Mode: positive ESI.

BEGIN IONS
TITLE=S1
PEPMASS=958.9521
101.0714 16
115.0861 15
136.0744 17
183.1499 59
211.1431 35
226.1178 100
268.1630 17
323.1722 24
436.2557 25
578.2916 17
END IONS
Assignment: By mass alone: 115.0861 C5H11N2O+, 101.0714 C4H9N2O+. No confident formula. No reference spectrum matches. RT = 5.0 min

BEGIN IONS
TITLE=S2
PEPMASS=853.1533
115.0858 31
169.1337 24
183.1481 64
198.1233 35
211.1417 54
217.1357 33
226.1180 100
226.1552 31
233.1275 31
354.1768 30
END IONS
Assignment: By mass alone: 115.0858 C5H11N2O+. No confident formula. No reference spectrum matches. RT = 5.0 min

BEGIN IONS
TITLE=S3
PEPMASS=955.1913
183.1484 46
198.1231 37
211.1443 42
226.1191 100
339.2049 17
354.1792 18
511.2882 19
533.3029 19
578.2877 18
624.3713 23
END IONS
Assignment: No confident formula. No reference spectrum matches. RT = 5.1 min

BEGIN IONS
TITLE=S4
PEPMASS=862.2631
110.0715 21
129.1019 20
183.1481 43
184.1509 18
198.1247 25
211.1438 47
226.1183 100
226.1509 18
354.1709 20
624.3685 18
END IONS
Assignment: No confident formula. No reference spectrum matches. RT = 5.1 min

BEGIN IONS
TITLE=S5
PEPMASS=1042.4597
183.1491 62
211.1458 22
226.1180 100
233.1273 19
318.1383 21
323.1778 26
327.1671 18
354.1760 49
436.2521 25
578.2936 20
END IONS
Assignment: No confident formula. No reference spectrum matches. RT = 5.1 min

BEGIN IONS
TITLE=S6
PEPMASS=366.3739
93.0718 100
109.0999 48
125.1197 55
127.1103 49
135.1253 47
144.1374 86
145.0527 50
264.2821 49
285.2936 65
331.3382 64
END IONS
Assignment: Best ion formula, uncertain: C24H48NO+. A better scan would help confirm this. RT = 9.8 min

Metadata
Sample origin: Homo sapiens
Mass spectrometer: maXis
Method: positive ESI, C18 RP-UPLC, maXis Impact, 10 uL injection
Material: breast milk
Clinical group: healthy
Extract: methanol-water (4:1)
